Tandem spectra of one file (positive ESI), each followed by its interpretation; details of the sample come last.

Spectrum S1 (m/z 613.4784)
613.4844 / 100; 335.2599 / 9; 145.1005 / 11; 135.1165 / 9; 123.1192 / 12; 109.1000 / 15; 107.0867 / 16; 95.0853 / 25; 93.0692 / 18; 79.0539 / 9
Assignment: Best ion formula, uncertain: C39H65O5+. RT = 1332 s.
Annotated peaks: m/z 613.4844 C39H65O5+ precursor; m/z 335.2599 C21H35O3+; m/z 145.1005 C11H13+; m/z 135.1165 C10H15+; m/z 109.1000 C8H13+; m/z 95.0853 C7H11+; m/z 93.0692 C7H9+; m/z 79.0539 C6H7+

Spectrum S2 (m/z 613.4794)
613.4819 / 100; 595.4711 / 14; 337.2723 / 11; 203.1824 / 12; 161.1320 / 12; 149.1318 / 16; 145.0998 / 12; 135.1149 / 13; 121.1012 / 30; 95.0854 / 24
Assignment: Likely formula C39H64O5 ([M+H]+, ion C39H65O5+). Class: Glycerolipids. RT = 1333 s.
Annotated peaks: m/z 613.4819 C39H65O5+ precursor; m/z 595.4711 C39H63O4+ (loss of H2O); m/z 337.2723 C21H37O3+; m/z 161.1320 C12H17+; m/z 149.1318 C11H17+; m/z 145.0998 C11H13+; m/z 121.1012 C9H13+; m/z 95.0854 C7H11+

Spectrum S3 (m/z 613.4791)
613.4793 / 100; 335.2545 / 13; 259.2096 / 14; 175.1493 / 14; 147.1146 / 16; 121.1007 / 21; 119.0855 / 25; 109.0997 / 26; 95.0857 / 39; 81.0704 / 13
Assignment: Best ion formula, uncertain: C39H65O5+. RT = 1333 s.
Annotated peaks: m/z 613.4793 C39H65O5+ precursor; m/z 121.1007 C9H13+; m/z 119.0855 C9H11+; m/z 95.0857 C7H11+; m/z 81.0704 C6H9+

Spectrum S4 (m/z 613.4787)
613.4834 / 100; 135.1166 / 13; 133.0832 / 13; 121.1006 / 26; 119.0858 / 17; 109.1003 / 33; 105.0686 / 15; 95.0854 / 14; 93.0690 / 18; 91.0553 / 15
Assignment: Likely formula C39H64O5 ([M+H]+, ion C39H65O5+). RT = 1333 s.
Annotated peaks: m/z 613.4834 C39H65O5+ precursor; m/z 135.1166 C10H15+; m/z 121.1006 C9H13+; m/z 119.0858 C9H11+; m/z 109.1003 C8H13+; m/z 105.0686 C8H9+; m/z 95.0854 C7H11+; m/z 93.0690 C7H9+; m/z 91.0553 C7H7+

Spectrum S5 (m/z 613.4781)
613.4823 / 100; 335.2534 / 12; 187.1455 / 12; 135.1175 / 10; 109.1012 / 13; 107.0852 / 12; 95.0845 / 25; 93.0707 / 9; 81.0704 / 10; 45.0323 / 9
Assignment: Best ion formula, uncertain: C39H65O5+. RT = 1334 s.
Annotated peaks: m/z 613.4823 C39H65O5+ precursor; m/z 135.1175 C10H15+; m/z 109.1012 C8H13+; m/z 107.0852 C8H11+; m/z 95.0845 C7H11+; m/z 93.0707 C7H9+; m/z 81.0704 C6H9+; m/z 45.0323 C2H5O+

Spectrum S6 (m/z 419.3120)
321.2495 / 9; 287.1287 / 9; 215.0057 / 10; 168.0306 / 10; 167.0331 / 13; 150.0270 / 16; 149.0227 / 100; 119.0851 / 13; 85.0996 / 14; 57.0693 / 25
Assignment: Likely formula C26H42O4 ([M+H]+, ion C26H43O4+). Class: Benzene and substituted derivatives. RT = 1336 s.
Annotated peaks: m/z 167.0331 C8H7O4+; m/z 149.0227 C8H5O3+; m/z 119.0851 C9H11+; m/z 57.0693 C4H9+
Structure candidates for C26H42O4 [M+H]+, most likely first: Diisononyl phthalate, CC(C)CCCCCCOC(=O)c1ccccc1C(=O)OCCCCCCC(C)C 0.15; CCCCCC(CC)OC(=O)c1ccccc1C(=O)OCCCCCCCC(C)C 0.07; CCCC(C)(C)CCCOC(=O)c1ccccc1C(=O)OCCCC(C)CC(C)C 0.06; 2-(15-methylheptadecoxycarbonyl)benzoic acid, CCC(C)CCCCCCCCCCCCCCOC(=O)c1ccccc1C(=O)O 0.05; Octyl decyl phthalate, CCCCCCCCCCOC(=O)c1ccccc1C(=O)OCCCCCCCC 0.05; something else 0.62

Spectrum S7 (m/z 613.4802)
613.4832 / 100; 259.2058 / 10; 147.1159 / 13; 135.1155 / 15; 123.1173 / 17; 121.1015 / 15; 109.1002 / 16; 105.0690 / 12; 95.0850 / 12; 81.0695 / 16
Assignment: Likely formula C39H64O5 ([M+H]+, ion C39H65O5+). RT = 1343 s.
Annotated peaks: m/z 613.4832 C39H65O5+ precursor; m/z 259.2058 C18H27O+; m/z 147.1159 C11H15+; m/z 135.1155 C10H15+; m/z 123.1173 C9H15+; m/z 121.1015 C9H13+; m/z 109.1002 C8H13+; m/z 105.0690 C8H9+; m/z 95.0850 C7H11+; m/z 81.0695 C6H9+

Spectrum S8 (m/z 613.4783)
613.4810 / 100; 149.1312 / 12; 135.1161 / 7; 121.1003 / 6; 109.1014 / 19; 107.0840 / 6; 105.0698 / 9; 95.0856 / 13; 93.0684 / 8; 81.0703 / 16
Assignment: Likely formula C39H64O5 ([M+H]+, ion C39H65O5+). Class: Glycerolipids. RT = 1344 s.
Annotated peaks: m/z 613.4810 C39H65O5+ precursor; m/z 149.1312 C11H17+; m/z 135.1161 C10H15+; m/z 121.1003 C9H13+; m/z 109.1014 C8H13+; m/z 105.0698 C8H9+; m/z 95.0856 C7H11+; m/z 81.0703 C6H9+

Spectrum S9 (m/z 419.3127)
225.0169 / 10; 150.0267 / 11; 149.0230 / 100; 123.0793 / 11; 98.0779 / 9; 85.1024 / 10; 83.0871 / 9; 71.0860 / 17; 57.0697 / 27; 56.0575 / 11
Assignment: Ranked ion formulas (unconfirmed): C26H43O4+ (score 0.64, explains 55%). Top candidate: [M+H]+ of C26H42O4. Assuming C26H43O4+: fragments: 149.0230 C8H5O3+, 123.0793 C8H11O+, 71.0860 C5H11+, 57.0697 C4H9+. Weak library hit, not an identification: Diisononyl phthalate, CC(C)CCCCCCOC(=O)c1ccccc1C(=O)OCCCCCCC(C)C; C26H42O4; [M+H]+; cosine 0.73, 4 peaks. RT = 1345 s

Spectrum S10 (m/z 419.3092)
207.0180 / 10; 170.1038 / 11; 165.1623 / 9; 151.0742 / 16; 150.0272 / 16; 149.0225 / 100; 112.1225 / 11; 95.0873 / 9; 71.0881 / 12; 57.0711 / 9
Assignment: Best ion formula, uncertain: C24H44NaO4+. This scan alone may not settle the call. RT = 1346 s

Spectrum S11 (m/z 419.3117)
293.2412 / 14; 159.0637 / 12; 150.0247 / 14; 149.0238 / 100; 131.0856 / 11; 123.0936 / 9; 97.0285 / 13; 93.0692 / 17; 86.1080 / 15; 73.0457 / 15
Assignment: Likely formula C26H42O4 ([M+H]+, ion C26H43O4+). Class: Benzene and substituted derivatives. This scan alone may not settle the call. RT = 1348 s.
Annotated peaks: m/z 159.0637 C7H11O4+; m/z 149.0238 C8H5O3+; m/z 131.0856 C10H11+; m/z 97.0285 C5H5O2+; m/z 93.0692 C7H9+

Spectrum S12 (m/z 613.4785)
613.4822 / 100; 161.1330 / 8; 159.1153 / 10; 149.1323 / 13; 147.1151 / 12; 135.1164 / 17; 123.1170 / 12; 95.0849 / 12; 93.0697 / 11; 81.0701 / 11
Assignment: Likely formula C39H64O5 ([M+H]+, ion C39H65O5+). RT = 1355 s.
Annotated peaks: m/z 613.4822 C39H65O5+ precursor; m/z 161.1330 C12H17+; m/z 159.1153 C12H15+; m/z 149.1323 C11H17+; m/z 135.1164 C10H15+; m/z 123.1170 C9H15+; m/z 95.0849 C7H11+; m/z 93.0697 C7H9+; m/z 81.0701 C6H9+

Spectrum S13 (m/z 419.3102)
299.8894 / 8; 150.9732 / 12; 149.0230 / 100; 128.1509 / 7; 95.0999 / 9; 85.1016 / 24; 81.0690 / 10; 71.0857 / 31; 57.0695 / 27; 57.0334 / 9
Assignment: Low-mass fragments fit 85.1016 C6H13+, 71.0857 C5H11+, 57.0695 C4H9+, 57.0334 C3H5O+. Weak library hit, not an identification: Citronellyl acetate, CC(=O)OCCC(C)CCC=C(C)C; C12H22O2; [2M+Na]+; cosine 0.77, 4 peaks. RT = 1356 s

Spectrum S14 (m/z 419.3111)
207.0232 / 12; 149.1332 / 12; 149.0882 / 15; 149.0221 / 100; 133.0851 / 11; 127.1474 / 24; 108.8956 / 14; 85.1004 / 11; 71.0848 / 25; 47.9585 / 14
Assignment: [M+H]+ of C26H42O4; a weak lead is Maxacalcitol, C=C1C(=CC=C2CCCC3(C)C2CCC3C(C)OCCC(C)(C)O)CC(O)CC1O or something close to it. This scan alone may not settle the call. RT = 1364 s.
Annotated peaks: m/z 149.1332 C11H17+; m/z 149.0221 C8H5O3+; m/z 127.1474 C9H19+; m/z 85.1004 C6H13+; m/z 71.0848 C5H11+
Structure candidates for C26H42O4 [M+H]+, most likely first: Maxacalcitol, C=C1C(=CC=C2CCCC3(C)C2CCC3C(C)OCCC(C)(C)O)CC(O)CC1O 0.35; Diisononyl phthalate, CC(C)CCCCCCOC(=O)c1ccccc1C(=O)OCCCCCCC(C)C 0.07; Octyl decyl phthalate, CCCCCCCCCCOC(=O)c1ccccc1C(=O)OCCCCCCCC 0.07; Dinonyl phthalate, CCCCCCCCCOC(=O)c1ccccc1C(=O)OCCCCCCCCC 0.04; something else 0.47

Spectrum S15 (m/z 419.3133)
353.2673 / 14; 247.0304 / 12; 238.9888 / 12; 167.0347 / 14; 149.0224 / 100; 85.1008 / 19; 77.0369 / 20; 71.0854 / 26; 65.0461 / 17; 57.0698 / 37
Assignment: Likely formula C26H42O4 ([M+H]+, ion C26H43O4+). Class: Benzene and substituted derivatives. RT = 1364 s.
Annotated peaks: m/z 353.2673 C21H37O4+ (loss of C5H6); m/z 167.0347 C8H7O4+; m/z 149.0224 C8H5O3+; m/z 85.1008 C6H13+; m/z 71.0854 C5H11+; m/z 57.0698 C4H9+
Structure candidates for C26H42O4 [M+H]+, most likely first: bis(4,5-dimethylheptyl) benzene-1,2-dicarboxylate, CCC(C)C(C)CCCOC(=O)c1ccccc1C(=O)OCCCC(C)C(C)CC 0.05; bis(4,6-dimethylheptyl) benzene-1,2-dicarboxylate, CC(C)CC(C)CCCOC(=O)c1ccccc1C(=O)OCCCC(C)CC(C)C 0.05; Maxacalcitol, C=C1C(=CC=C2CCCC3(C)C2CCC3C(C)OCCC(C)(C)O)CC(O)CC1O 0.04; something else 0.86

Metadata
Sample origin: Nepenthes x ventrata
Mass spectrometer: Bruker Daltonics maXis series
Study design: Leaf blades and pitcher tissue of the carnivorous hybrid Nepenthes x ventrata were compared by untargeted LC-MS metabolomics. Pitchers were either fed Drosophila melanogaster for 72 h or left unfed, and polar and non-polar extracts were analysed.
Sample metadata: time: 72 h; method: diluted 1:10 injection, positive mode; material: pitcher tissue; treatment: fed Drosophila melanogaster; extract: polar (methanol buffer)
Dataset: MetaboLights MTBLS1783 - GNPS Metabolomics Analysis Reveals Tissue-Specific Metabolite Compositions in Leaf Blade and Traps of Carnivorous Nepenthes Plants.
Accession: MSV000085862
